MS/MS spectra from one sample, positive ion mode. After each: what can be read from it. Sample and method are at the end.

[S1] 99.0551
56.050 (24%) "C3H6N+ loss of HNCO"
57.045 (6%) "C2H5N2+ loss of C2H2O"
58.029 (14%) "C2H4NO+ loss of C2H3N"
58.065 (11%)
71.060 (3%) "C3H7N2+ loss of CO"
72.044 (11%) "C3H6NO+ loss of HCN"
81.045 (4%) "C4H5N2+ loss of H2O"
82.065 (39%)
99.055 (100%) "C4H7N2O+ (precursor)"
Annotation: The ion is C4H7N2O+. (p = 0.99). RT = 277 s

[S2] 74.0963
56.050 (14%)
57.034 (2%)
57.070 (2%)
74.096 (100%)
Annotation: Best ion formula, uncertain: C4H12N+. RT = 277 s

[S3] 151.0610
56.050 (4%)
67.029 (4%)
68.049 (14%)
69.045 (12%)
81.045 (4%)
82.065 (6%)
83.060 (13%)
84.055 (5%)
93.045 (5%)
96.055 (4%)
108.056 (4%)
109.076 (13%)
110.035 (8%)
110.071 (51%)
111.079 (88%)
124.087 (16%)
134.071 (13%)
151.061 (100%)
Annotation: Best ion formula, uncertain: C6H7N4O+. RT = 278 s

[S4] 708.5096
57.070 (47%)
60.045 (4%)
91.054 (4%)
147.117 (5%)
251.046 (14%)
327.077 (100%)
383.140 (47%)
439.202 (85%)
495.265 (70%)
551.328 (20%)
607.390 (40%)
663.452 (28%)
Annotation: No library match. Formula: undetermined. Precursor loses C2H7N to 663.452. Small ions: 147.117 C11H15+, 57.070 C4H9+. RT = 279 s

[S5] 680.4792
57.070 (47%) "C4H9+"
60.044 (4%)
82.065 (9%)
95.085 (4%) "C7H11+"
147.117 (4%) "C11H15+"
251.047 (12%) "C12H12O4P+"
293.302 (7%)
327.077 (100%) "C18H16O4P+"
383.140 (50%) "C22H24O4P+"
439.203 (78%) "C26H32O4P+"
495.265 (58%) "C30H40O4P+"
551.328 (20%) "C34H48O4P+"
607.390 (30%) "C38H56O4P+ loss of C4H11N"
663.451 (18%) "C42H64O4P+ loss of NH3"
Annotation: Likely Tris(2,4-di-tert-butylphenyl)phosphate, CC(C)(C)c1ccc(OP(=O)(Oc2ccc(C(C)(C)C)cc2C(C)(C)C)Oc2ccc(C(C)(C)C)cc2C(C)(C)C)c(C(C)(C)C)c1 (C42H63O4P, [M+NH4]+). (p = 0.73). RT = 280 s.
Possible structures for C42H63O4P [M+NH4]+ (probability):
- Tris(2,4-di-tert-butylphenyl)phosphate, CC(C)(C)c1ccc(OP(=O)(Oc2ccc(C(C)(C)C)cc2C(C)(C)C)Oc2ccc(C(C)(C)C)cc2C(C)(C)C)c(C(C)(C)C)c1, p=73%
- none of these, p=27%

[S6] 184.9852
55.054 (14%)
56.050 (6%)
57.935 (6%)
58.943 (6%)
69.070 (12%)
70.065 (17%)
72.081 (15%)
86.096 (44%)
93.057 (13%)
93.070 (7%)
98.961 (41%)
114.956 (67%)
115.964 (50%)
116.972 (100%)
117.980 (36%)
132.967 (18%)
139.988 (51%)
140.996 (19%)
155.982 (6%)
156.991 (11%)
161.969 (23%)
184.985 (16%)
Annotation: Reads as inorganic or metal-containing ion. (p = 0.80). RT = 281 s

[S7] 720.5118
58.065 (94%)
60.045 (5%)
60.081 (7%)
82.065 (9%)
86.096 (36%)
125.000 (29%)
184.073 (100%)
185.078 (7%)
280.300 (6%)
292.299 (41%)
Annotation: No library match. Formula: undetermined. Small ions: 86.096 C5H12N+, 82.065 C5H8N+, 60.081 C3H10N+, 58.065 C3H8N+. RT = 283 s

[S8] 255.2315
55.054 (25%) "C4H7+"
57.070 (40%) "C4H9+"
67.054 (7%) "C5H7+"
69.070 (23%) "C5H9+"
71.085 (6%) "C5H11+"
74.096 (5%)
81.070 (16%) "C6H9+"
83.086 (25%) "C6H11+"
93.070 (9%) "C7H9+"
95.085 (16%) "C7H11+"
97.101 (7%) "C7H13+"
107.085 (8%) "C8H11+"
121.101 (13%) "C9H13+"
130.159 (100%)
135.117 (9%) "C10H15+"
149.133 (6%)
173.082 (5%)
195.138 (6%)
214.023 (5%)
214.108 (6%)
219.210 (14%) "C16H27+ loss of 2 H2O"
232.050 (5%)
Annotation: The ion is C16H31O2+. Likely class: Fatty Acyls. (p = 1.00). RT = 285 s

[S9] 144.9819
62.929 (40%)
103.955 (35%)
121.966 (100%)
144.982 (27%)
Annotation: Reads as inorganic or metal-containing ion. (p = 0.80). RT = 286 s

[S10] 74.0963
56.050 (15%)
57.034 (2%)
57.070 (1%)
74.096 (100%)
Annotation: Best ion formula, uncertain: C4H12N+. RT = 288 s

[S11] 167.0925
56.050 (9%) "C3H6N+"
59.061 (9%) "C2H7N2+"
68.050 (6%) "C4H6N+ loss of C3H5N3O"
70.065 (7%) "C4H8N+ loss of C3H3N3O"
82.065 (6%) "C5H8N+ loss of C2H3N3O"
83.060 (8%) "C4H7N2+ loss of C3H4N2O"
84.081 (5%) "C5H10N+ loss of C2HN3O"
85.076 (6%) "C4H9N2+ loss of C3H2N2O"
97.076 (5%) "C5H9N2+ loss of C2H2N2O"
98.071 (5%) "C4H8N3+ loss of C3H3NO"
109.076 (21%) "C6H9N2+ loss of CH2N2O"
110.084 (6%)
111.091 (7%) "C6H11N2+ loss of CN2O"
112.087 (7%) "C5H10N3+ loss of C2HNO"
121.084 (9%)
124.050 (5%) "C5H6N3O+ loss of C2H5N"
124.087 (11%) "C6H10N3+ loss of HNCO"
125.082 (100%) "C5H9N4+ loss of C2H2O"
126.102 (8%)
138.102 (5%)
150.102 (24%)
167.093 (13%) "C7H11N4O+ (precursor)"
Annotation: Likely formula C7H10N4O ([M+H]+, ion C7H11N4O+). (p = 0.89). RT = 290 s.
Possible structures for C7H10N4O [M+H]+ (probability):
- CC(=O)Nc1nc(C)nc(C)n1 (in silico), p=9%
- CC(=O)Nc1nnc(C)c(C)n1 (in silico), p=5%
- N-(4-amino-2-methylpyrimidin-5-yl)acetamide, CC(=O)Nc1cnc(C)nc1N, p=4%
- none of these, p=82%

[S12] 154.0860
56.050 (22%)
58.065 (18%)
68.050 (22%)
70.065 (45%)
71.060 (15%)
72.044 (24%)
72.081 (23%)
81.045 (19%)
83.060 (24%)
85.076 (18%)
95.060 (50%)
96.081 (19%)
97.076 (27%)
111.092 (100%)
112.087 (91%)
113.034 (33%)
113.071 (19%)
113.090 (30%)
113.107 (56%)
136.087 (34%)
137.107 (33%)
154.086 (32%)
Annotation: Best ion formula, uncertain: C8H12NO2+. RT = 291 s

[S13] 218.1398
70.065 (13%) "C4H8N+"
81.045 (16%) "C4H5N2+"
83.060 (7%) "C4H7N2+"
95.060 (17%) "C5H7N2+"
97.076 (13%) "C5H9N2+"
109.076 (8%) "C6H9N2+"
122.071 (13%) "C6H8N3+ loss of C5H8N2"
134.071 (7%) "C7H8N3+ loss of C4H8N2"
135.066 (16%) "C6H7N4+ loss of C5H9N"
136.087 (21%) "C7H10N3+ loss of C4H6N2"
148.086 (7%) "C8H10N3+ loss of C3H6N2"
149.082 (7%) "C7H9N4+ loss of C4H7N"
150.102 (7%) "C8H12N3+ loss of C3H4N2"
160.087 (13%) "C9H10N3+ loss of C2H6N2"
163.098 (7%) "C8H11N4+ loss of C3H5N"
175.098 (17%) "C9H11N4+ loss of C2H5N"
177.113 (28%)
180.077 (26%)
195.020 (7%)
200.128 (24%)
201.113 (20%) "C11H13N4+ loss of NH3"
218.140 (100%) "C11H16N5+ (precursor)"
Annotation: The ion is C11H16N5+. A better scan would help confirm this. (p = 0.93). RT = 293 s

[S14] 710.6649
55.054 (21%) "C4H7+"
56.050 (14%) "C3H6N+"
57.070 (26%) "C4H9+"
60.045 (47%) "C2H6NO+"
67.054 (21%) "C5H7+"
69.070 (16%) "C5H9+"
71.086 (9%) "C5H11+"
79.054 (14%) "C6H7+"
81.070 (24%) "C6H9+"
82.065 (49%) "C5H8N+"
83.085 (15%) "C6H11+"
93.070 (17%) "C7H9+"
95.085 (29%) "C7H11+"
264.268 (100%) "C18H34N+"
280.298 (12%)
282.280 (13%)
292.300 (92%) "C20H38N+"
308.295 (9%) "C20H38NO+"
310.310 (9%) "C20H40NO+"
328.078 (12%)
692.655 (9%) "C44H86NO4+ loss of H2O"
710.657 (9%) "C44H88NO5+ (precursor)"
Annotation: Tentatively the lipid Cer 44:1;O4 (C44H87NO5, [M+H]+). (p = 0.70). RT = 294 s

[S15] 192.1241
56.050 (14%) "C3H6N+"
64.927 (17%)
68.050 (20%) "C4H6N+"
81.045 (12%) "C4H5N2+"
105.954 (31%)
109.076 (31%) "C6H9N2+ loss of C3H5N3"
110.071 (48%) "C5H8N3+ loss of C4H6N2"
111.079 (24%)
112.087 (23%) "C5H10N3+ loss of C4H4N2"
120.081 (15%)
123.964 (92%)
124.087 (16%) "C6H10N3+ loss of C3H4N2"
134.071 (19%) "C7H8N3+ loss of C2H6N2"
146.060 (27%)
146.096 (35%)
146.980 (56%)
149.082 (23%) "C7H9N4+ loss of C2H5N"
150.103 (29%) "C8H12N3+ loss of CH2N2"
151.097 (43%) "C7H11N4+ loss of C2H3N"
152.105 (13%) "C7H12N4+•"
175.098 (29%) "C9H11N4+ loss of NH3"
192.124 (100%) "C9H14N5+ (precursor)"
Annotation: Best ion formula, uncertain: C9H14N5+. (p = 0.57). RT = 295 s

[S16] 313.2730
54.950 (5%)
55.054 (11%) "C4H7+"
57.034 (8%) "C3H5O+"
57.070 (58%) "C4H9+"
67.054 (26%) "C5H7+"
69.070 (27%) "C5H9+"
71.086 (34%) "C5H11+"
81.070 (38%) "C6H9+"
83.049 (5%) "C5H7O+"
83.085 (10%) "C6H11+"
85.101 (9%) "C6H13+"
91.054 (10%) "C7H7+"
93.070 (8%) "C7H9+"
95.085 (27%) "C7H11+"
98.062 (6%)
109.101 (8%) "C8H13+"
111.026 (5%)
141.127 (9%) "C9H17O+"
156.083 (7%)
277.216 (24%)
295.227 (10%)
313.273 (100%) "C19H37O3+ (precursor)"
Annotation: Likely formula C19H36O3 ([M+H]+, ion C19H37O3+). (p = 0.81). RT = 296 s

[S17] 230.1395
56.050 (3%) "C3H6N+"
68.049 (2%) "C4H6N+"
70.065 (2%) "C4H8N+"
72.080 (2%) "C4H10N+"
82.065 (2%) "C5H8N+"
86.096 (2%) "C5H12N+"
89.940 (3%)
91.054 (2%) "C7H7+"
98.096 (6%) "C6H12N+"
105.070 (2%) "C8H9+"
107.060 (4%) "C6H7N2+"
109.076 (2%) "C6H9N2+"
121.076 (3%) "C7H9N2+"
121.966 (2%)
124.087 (9%) "C6H10N3+"
130.967 (13%)
136.087 (2%) "C7H10N3+ loss of C5H6N2"
148.087 (26%) "C8H10N3+ loss of C4H6N2"
172.087 (3%) "C10H10N3+ loss of C2H6N2"
189.113 (9%) "C10H13N4+ loss of C2H3N"
212.164 (2%)
230.140 (100%) "C12H16N5+ (precursor)"
Annotation: Best ion formula, uncertain: C12H16N5+. (p = 0.75). RT = 296 s

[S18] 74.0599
56.050 (37%) "C3H6N+ loss of H2O"
57.034 (5%) "C3H5O+ loss of NH3"
57.070 (4%)
74.060 (100%) "C3H8NO+ (precursor)"
Annotation: [M+H]+ of C3H7NO; best candidate, uncertain: Aminoacetone, CC(=O)CN. (p = 0.52). RT = 297 s.
Possible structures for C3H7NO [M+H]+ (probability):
- Aminoacetone, CC(=O)CN, p=52%
- none of these, p=48%

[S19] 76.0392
58.029 (18%) "C2H4NO+ loss of H2O"
58.065 (6%)
59.037 (39%)
76.039 (100%) "C2H6NO2+ (precursor)"
Annotation: Likely formula C2H5NO2 ([M+H]+, ion C2H6NO2+). (p = 0.99). RT = 297 s.
Possible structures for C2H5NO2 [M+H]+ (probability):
- aci-nitroethane, CC=[N+]([O-])O, p=22%
- Acetohydroxamic acid, CC(=O)NO, p=11%
- N-hydroxy-N-methylformamide, CN(O)C=O, p=4%
- N-methoxymethanimine oxide, C=[N+]([O-])OC, p=3%
- none of these, p=60%

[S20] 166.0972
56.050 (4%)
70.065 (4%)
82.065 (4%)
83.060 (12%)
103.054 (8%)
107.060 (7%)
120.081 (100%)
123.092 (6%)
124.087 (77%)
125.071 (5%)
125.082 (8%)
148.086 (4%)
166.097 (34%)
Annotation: Likely formula C8H11N3O ([M+H]+, ion C8H12N3O+). RT = 297 s

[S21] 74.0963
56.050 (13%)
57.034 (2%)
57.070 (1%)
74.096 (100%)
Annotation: Best ion formula, uncertain: C4H12N+. RT = 298 s

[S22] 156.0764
55.054 (9%) "C4H7+"
56.050 (12%) "C3H6N+"
58.065 (7%) "C3H8N+ loss of C3H2N2O2"
69.045 (49%) "C3H5N2+ loss of C3H5NO2"
69.070 (8%) "C5H9+ loss of CHN3O2"
70.065 (13%) "C4H8N+ loss of C2H2N2O2"
72.081 (17%) "C4H10N+ loss of C2N2O2"
82.065 (9%) "C5H8N+ loss of CH2N2O2"
84.081 (10%) "C5H10N+ loss of CN2O2"
86.060 (8%) "C4H8NO+ loss of C2H2N2O"
86.096 (9%)
97.076 (12%) "C5H9N2+ loss of CHNO2"
98.047 (11%)
98.096 (30%)
110.071 (100%) "C5H8N3+ histidine immonium"
111.092 (11%)
112.087 (8%) "C5H10N3+ loss of CO2"
113.107 (9%)
114.066 (36%) "C4H8N3O+ loss of C2H2O"
139.074 (8%)
139.122 (7%)
156.078 (22%) "C6H10N3O2+ (precursor)"
Annotation: Likely histidine, NC(Cc1c[nH]cn1)C(=O)O (C6H9N3O2, [M+H]+). (p = 0.72). RT = 300 s.
Possible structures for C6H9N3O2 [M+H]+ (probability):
- histidine, NC(Cc1c[nH]cn1)C(=O)O, p=72%
- none of these, p=28%

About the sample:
Organism: Mus musculus
Mass spectrometer: Q Exactive
Study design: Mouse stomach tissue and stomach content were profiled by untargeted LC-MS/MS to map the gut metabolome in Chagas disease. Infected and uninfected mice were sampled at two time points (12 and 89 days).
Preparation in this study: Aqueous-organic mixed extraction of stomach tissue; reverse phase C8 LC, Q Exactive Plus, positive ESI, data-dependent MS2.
Sample: health: Chagas disease (infected); material: stomach tissue; time: 12 days; stomach position: right; method: C8 reverse phase, positive ESI, Q Exactive Plus, ddMS2
Study: Mice GIMap Stomach Positive
